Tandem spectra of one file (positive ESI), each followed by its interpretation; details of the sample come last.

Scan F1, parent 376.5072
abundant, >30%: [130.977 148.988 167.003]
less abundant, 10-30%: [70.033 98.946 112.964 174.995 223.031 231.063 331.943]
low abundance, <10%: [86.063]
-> Reads as inorganic or metal-containing ion. This scan alone may not settle the call. Estimated probability 0.78. Retention 225 s.

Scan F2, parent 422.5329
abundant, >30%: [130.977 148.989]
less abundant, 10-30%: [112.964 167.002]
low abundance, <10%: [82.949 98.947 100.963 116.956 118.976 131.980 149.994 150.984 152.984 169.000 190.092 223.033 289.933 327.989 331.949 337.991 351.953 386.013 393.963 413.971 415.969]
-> Reads as inorganic or metal-containing ion. Estimated probability 0.80. Retention 228 s.

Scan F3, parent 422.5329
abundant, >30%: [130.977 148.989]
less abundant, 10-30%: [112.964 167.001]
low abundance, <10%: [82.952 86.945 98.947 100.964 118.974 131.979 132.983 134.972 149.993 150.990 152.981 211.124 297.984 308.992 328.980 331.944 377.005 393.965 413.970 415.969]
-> Reads as inorganic or metal-containing ion. Estimated probability 0.80. Retention 230 s.

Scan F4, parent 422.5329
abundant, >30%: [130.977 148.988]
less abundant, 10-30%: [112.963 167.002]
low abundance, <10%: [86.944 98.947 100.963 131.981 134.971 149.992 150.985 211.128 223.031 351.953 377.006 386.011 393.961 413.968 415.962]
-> Reads as inorganic or metal-containing ion. Estimated probability 0.80. Retention 231 s.

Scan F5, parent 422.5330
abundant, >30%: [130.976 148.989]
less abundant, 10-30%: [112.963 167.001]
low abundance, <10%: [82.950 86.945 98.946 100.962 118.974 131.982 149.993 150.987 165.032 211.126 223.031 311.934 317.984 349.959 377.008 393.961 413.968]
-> Reads as inorganic or metal-containing ion. Estimated probability 0.80. Retention 234 s.

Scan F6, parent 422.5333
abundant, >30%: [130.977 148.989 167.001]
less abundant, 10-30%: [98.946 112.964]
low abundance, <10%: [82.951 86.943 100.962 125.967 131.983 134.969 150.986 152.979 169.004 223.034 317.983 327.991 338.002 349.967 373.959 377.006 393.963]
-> Reads as inorganic or metal-containing ion. Estimated probability 0.80. Retention 264 s.

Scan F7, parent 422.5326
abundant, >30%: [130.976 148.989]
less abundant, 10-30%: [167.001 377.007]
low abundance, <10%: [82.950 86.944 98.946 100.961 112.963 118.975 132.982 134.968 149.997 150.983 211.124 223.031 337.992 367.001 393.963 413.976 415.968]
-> Reads as inorganic or metal-containing ion. Estimated probability 0.80. Retention 266 s.

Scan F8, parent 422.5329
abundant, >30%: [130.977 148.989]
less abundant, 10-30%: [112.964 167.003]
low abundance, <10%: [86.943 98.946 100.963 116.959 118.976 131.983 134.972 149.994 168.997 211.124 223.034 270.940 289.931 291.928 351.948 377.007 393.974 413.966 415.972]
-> Reads as inorganic or metal-containing ion. Estimated probability 0.80. Retention 269 s.

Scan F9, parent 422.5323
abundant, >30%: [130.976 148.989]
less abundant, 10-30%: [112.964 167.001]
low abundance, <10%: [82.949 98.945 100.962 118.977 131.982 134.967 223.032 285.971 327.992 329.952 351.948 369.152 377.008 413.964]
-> Reads as inorganic or metal-containing ion. Estimated probability 0.80. Retention 270 s.

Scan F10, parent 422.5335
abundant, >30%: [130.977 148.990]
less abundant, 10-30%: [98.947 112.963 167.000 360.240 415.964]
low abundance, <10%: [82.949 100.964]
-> Reads as inorganic or metal-containing ion. Estimated probability 0.80. Retention 302 s.

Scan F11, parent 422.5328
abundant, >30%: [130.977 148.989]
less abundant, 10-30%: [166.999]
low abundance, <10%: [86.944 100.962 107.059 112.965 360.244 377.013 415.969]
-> Reads as inorganic or metal-containing ion. Estimated probability 0.80. Retention 305 s.

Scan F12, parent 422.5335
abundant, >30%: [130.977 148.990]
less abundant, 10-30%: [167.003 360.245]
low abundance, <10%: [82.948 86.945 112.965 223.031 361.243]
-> Reads as inorganic or metal-containing ion. Estimated probability 0.80. Retention 306 s.

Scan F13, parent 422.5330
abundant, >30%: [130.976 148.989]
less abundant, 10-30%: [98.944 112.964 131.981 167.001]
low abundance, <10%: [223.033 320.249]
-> Reads as inorganic or metal-containing ion. Estimated probability 0.80. Retention 308 s.

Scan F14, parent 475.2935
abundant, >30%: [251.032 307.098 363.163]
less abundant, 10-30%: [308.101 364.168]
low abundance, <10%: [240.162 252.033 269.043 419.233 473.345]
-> Tentative composition C26H35N8O+. This ion alone may not settle the call. Some main peaks are unassigned, so the spectrum may be mixed. Retention 335 s.

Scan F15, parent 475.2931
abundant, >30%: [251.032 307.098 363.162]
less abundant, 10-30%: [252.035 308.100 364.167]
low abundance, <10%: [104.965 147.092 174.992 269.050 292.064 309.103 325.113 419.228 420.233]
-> Tentative composition C26H35N8O+. This ion alone may not settle the call. Some main peaks are unassigned, so the spectrum may be mixed. Retention 337 s.

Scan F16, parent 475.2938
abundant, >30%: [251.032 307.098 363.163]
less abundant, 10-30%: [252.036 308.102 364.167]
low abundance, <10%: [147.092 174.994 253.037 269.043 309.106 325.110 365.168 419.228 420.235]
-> Tentative composition C26H35N8O+. This ion alone may not settle the call. Some main peaks are unassigned, so the spectrum may be mixed. Retention 339 s.

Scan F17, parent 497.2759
abundant, >30%: [441.211 [C22H26N8NaO+] 497.277 [C26H34N8NaO+ precursor]]
less abundant, 10-30%: [442.216]
low abundance, <10%: [309.113 385.147 443.214]
-> Tentative composition C26H34N8NaO+. This scan alone may not settle the call. Estimated probability 0.78. Retention 341 s.

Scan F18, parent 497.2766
abundant, >30%: [441.212 [C22H26N8NaO+] 497.276 [C26H34N8NaO+ precursor]]
low abundance, <10%: [309.114 385.149 [C18H18N8NaO+] 442.212]
-> Tentative composition C26H34N8NaO+. This scan alone may not settle the call. Estimated probability 0.74. Retention 342 s.

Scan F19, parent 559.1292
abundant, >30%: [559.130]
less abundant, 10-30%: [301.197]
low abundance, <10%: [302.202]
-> Tentative composition C26H25ClN6NaO3S+. This scan alone may not settle the call. Retention 372 s.

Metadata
Source given for the study: Skin microbe isolates
Acquired on: impact HD
Preparation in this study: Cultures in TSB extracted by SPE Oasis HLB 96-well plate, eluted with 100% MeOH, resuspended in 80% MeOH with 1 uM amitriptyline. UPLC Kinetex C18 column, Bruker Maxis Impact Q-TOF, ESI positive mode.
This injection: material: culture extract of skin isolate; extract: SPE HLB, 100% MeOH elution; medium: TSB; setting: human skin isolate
Data set: Human Skin Microbiome Isolates
